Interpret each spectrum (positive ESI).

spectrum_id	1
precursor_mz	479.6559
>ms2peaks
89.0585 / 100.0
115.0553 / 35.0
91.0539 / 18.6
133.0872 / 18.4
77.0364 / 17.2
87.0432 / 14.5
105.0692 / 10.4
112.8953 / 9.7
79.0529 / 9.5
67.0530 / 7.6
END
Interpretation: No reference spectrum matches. Formula: undetermined. Low-mass fragments fit 91.0539 C7H7+. Possible markers: 91.0539 (benzyl or tropylium). It comes off at 3.7 min.

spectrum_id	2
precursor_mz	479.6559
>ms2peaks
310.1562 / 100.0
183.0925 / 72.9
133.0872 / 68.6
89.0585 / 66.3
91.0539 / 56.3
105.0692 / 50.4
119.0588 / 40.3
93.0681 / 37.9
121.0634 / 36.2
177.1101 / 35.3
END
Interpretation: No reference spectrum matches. Formula: undetermined. Low-mass fragments fit 91.0539 C7H7+. Possible markers: 91.0539 (benzyl or tropylium). It comes off at 3.6 min.

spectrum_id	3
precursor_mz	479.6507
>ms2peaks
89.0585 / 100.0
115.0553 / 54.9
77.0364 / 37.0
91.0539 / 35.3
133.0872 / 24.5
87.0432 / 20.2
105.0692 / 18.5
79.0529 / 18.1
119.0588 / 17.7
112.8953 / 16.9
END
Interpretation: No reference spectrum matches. Formula: undetermined. Low-mass fragments fit 91.0539 C7H7+. Possible markers: 91.0539 (benzyl or tropylium). It comes off at 3.7 min.

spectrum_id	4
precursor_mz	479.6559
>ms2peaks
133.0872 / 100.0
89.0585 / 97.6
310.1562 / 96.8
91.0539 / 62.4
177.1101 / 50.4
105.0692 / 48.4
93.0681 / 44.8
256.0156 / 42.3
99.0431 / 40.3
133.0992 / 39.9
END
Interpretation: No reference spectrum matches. Formula: undetermined. Low-mass fragments fit 91.0539 C7H7+. Possible markers: 91.0539 (benzyl or tropylium). It comes off at 3.6 min.

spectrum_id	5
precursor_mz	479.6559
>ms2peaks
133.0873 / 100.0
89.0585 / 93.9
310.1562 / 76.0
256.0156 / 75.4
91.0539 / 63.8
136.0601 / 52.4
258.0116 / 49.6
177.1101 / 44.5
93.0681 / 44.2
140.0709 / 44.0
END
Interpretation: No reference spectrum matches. Formula: undetermined. Low-mass fragments fit 140.0709 C7H10NO2+, 91.0539 C7H7+. Possible markers: 91.0539 (benzyl or tropylium). It comes off at 3.6 min.

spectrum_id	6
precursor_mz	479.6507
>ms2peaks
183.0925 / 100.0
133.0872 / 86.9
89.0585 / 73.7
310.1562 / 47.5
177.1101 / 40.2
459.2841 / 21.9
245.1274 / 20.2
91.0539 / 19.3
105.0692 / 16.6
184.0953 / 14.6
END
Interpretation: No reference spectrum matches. Formula: undetermined. Low-mass fragments fit 91.0539 C7H7+. Possible markers: 91.0539 (benzyl or tropylium). It comes off at 3.7 min.

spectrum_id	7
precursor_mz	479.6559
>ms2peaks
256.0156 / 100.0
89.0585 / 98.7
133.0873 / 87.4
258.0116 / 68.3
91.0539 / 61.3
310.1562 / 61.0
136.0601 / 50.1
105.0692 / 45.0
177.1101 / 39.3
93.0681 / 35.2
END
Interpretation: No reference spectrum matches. Formula: undetermined. Low-mass fragments fit 91.0539 C7H7+. Possible markers: 91.0539 (benzyl or tropylium). It comes off at 3.6 min.

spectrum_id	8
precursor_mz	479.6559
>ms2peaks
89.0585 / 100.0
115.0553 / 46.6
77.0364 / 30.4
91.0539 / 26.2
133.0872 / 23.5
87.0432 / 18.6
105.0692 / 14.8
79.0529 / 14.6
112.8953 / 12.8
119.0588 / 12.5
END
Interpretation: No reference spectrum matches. Formula: undetermined. Low-mass fragments fit 91.0539 C7H7+. Possible markers: 91.0539 (benzyl or tropylium). It comes off at 3.7 min.

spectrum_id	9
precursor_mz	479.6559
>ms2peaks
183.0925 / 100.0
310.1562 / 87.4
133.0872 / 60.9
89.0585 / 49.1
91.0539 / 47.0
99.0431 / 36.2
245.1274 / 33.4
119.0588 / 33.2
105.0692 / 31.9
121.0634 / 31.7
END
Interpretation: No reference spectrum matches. Formula: undetermined. Low-mass fragments fit 91.0539 C7H7+. Possible markers: 91.0539 (benzyl or tropylium). It comes off at 3.7 min.

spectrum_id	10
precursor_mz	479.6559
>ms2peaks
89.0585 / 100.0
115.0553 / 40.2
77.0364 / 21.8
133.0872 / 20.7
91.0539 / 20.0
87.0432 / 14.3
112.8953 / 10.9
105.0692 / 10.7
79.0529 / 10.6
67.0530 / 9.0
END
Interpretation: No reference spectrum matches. Formula: undetermined. Low-mass fragments fit 91.0539 C7H7+. Possible markers: 91.0539 (benzyl or tropylium). It comes off at 3.7 min.

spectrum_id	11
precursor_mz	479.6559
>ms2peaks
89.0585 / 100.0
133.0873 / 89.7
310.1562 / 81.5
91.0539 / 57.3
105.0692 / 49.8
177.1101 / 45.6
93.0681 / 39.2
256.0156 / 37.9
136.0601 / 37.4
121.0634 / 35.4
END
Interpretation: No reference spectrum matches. Formula: undetermined. Low-mass fragments fit 91.0539 C7H7+. Possible markers: 91.0539 (benzyl or tropylium). It comes off at 3.6 min.

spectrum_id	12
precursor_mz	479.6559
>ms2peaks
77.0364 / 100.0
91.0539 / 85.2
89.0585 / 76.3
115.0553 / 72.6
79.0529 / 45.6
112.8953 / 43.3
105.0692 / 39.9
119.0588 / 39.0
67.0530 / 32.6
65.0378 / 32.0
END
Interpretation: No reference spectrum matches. Formula: undetermined. Low-mass fragments fit 91.0539 C7H7+. Possible markers: 91.0539 (benzyl or tropylium). It comes off at 3.7 min.

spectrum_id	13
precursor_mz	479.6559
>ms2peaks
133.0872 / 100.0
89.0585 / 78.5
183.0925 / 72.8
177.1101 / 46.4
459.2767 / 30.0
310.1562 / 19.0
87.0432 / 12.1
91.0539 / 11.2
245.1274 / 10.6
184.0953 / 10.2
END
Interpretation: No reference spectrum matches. Formula: undetermined. Low-mass fragments fit 91.0539 C7H7+. It comes off at 3.7 min.

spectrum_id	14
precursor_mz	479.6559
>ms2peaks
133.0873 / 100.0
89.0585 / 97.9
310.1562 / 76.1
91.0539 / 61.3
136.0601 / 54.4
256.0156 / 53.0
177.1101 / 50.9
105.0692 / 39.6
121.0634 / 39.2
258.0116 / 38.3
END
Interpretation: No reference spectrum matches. Formula: undetermined. Low-mass fragments fit 91.0539 C7H7+. Possible markers: 91.0539 (benzyl or tropylium). It comes off at 3.6 min.

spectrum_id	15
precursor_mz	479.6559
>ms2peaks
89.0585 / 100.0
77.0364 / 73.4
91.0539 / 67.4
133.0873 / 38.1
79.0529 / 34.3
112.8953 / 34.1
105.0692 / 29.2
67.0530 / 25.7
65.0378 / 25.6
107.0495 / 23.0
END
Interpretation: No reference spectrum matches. Formula: undetermined. Low-mass fragments fit 107.0495 C7H7O+, 91.0539 C7H7+. Possible markers: 91.0539 (benzyl or tropylium). It comes off at 3.6 min.

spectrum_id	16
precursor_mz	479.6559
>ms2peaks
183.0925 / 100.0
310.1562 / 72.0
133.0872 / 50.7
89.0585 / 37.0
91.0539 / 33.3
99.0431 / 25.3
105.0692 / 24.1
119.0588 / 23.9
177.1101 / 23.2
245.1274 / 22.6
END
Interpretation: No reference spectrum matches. Formula: undetermined. Low-mass fragments fit 91.0539 C7H7+. Possible markers: 91.0539 (benzyl or tropylium). It comes off at 3.7 min.

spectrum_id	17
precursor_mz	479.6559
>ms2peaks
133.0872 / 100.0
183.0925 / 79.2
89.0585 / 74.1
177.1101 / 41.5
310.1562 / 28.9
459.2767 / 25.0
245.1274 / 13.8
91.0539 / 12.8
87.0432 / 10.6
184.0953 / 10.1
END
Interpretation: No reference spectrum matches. Formula: undetermined. Low-mass fragments fit 91.0539 C7H7+. It comes off at 3.7 min.

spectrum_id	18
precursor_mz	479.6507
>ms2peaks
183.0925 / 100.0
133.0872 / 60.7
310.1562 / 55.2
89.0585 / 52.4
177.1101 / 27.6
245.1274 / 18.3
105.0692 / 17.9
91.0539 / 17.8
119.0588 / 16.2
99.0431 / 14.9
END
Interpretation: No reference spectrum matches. Formula: undetermined. Low-mass fragments fit 91.0539 C7H7+. Possible markers: 91.0539 (benzyl or tropylium). It comes off at 3.7 min.

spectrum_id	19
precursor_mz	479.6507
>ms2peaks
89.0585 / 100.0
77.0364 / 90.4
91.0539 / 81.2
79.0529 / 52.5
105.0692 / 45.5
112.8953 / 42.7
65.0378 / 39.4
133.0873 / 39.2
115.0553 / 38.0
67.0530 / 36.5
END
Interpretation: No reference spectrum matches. Formula: undetermined. Low-mass fragments fit 91.0539 C7H7+. Possible markers: 91.0539 (benzyl or tropylium). It comes off at 3.6 min.

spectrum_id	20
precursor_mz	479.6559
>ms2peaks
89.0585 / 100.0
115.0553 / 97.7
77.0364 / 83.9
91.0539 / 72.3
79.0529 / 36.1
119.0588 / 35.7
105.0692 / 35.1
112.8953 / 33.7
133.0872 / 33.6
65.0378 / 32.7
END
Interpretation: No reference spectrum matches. Formula: undetermined. Low-mass fragments fit 91.0539 C7H7+. Possible markers: 91.0539 (benzyl or tropylium). It comes off at 3.7 min.

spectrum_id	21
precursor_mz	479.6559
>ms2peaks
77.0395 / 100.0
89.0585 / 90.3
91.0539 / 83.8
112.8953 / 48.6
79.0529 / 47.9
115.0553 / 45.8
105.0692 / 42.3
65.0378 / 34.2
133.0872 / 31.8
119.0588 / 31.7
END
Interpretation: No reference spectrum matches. Formula: undetermined. Low-mass fragments fit 91.0539 C7H7+. Possible markers: 91.0539 (benzyl or tropylium). It comes off at 3.6 min.

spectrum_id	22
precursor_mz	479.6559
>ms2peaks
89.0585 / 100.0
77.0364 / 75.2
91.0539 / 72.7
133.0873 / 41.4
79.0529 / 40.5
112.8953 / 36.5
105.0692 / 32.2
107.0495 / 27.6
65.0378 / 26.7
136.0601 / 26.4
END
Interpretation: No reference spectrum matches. Formula: undetermined. Low-mass fragments fit 107.0495 C7H7O+, 91.0539 C7H7+. Possible markers: 91.0539 (benzyl or tropylium). It comes off at 3.6 min.

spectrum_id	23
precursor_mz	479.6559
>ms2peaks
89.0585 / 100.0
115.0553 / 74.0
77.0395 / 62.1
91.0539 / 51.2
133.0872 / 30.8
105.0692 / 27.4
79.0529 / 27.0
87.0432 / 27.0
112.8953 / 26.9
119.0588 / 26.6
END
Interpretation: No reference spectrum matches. Formula: undetermined. Low-mass fragments fit 91.0539 C7H7+. Possible markers: 91.0539 (benzyl or tropylium). It comes off at 3.7 min.

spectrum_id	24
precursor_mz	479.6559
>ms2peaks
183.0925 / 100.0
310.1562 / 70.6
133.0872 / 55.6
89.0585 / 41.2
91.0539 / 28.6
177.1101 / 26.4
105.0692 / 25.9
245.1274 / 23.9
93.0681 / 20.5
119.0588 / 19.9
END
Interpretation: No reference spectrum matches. Formula: undetermined. Low-mass fragments fit 91.0539 C7H7+. Possible markers: 91.0539 (benzyl or tropylium). It comes off at 3.7 min.

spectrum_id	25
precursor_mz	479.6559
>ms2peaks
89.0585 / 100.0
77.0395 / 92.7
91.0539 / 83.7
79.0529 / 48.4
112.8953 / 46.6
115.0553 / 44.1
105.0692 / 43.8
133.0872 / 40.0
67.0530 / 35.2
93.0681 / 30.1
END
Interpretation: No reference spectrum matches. Formula: undetermined. Low-mass fragments fit 91.0539 C7H7+. Possible markers: 91.0539 (benzyl or tropylium). It comes off at 3.6 min.

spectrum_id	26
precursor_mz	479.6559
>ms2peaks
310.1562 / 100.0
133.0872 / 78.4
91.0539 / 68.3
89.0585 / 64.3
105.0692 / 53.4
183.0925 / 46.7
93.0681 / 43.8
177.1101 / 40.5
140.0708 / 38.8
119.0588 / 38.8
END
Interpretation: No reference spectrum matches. Formula: undetermined. Low-mass fragments fit 140.0708 C7H10NO2+, 91.0539 C7H7+. Possible markers: 91.0539 (benzyl or tropylium). It comes off at 3.6 min.

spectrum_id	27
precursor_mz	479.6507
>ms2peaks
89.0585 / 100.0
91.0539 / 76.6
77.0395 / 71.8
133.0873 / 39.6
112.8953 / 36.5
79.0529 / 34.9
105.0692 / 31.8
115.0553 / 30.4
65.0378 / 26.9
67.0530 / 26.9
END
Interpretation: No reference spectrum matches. Formula: undetermined. Low-mass fragments fit 91.0539 C7H7+. Possible markers: 91.0539 (benzyl or tropylium). It comes off at 3.6 min.

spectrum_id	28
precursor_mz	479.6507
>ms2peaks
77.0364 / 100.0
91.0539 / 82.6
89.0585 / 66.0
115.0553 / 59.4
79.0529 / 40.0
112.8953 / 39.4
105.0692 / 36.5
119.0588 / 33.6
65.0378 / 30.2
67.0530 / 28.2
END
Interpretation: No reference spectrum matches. Formula: undetermined. Low-mass fragments fit 91.0539 C7H7+. Possible markers: 91.0539 (benzyl or tropylium). It comes off at 3.6 min.

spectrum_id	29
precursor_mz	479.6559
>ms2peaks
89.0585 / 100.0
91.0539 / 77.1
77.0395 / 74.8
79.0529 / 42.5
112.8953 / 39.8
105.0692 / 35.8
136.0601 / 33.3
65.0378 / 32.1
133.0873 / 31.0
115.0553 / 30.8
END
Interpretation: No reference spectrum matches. Formula: undetermined. Low-mass fragments fit 91.0539 C7H7+. Possible markers: 91.0539 (benzyl or tropylium). It comes off at 3.6 min.

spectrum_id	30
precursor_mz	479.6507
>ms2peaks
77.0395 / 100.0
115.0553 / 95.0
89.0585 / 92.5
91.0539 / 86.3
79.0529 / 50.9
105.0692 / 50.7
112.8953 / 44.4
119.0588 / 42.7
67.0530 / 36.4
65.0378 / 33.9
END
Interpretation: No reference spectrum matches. Formula: undetermined. Low-mass fragments fit 91.0539 C7H7+. Possible markers: 91.0539 (benzyl or tropylium). It comes off at 3.7 min.

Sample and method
Organism listed for the study: Water
Material: river water passive sampler extract
Method: in-house method, reversed-phase LC-HRMS
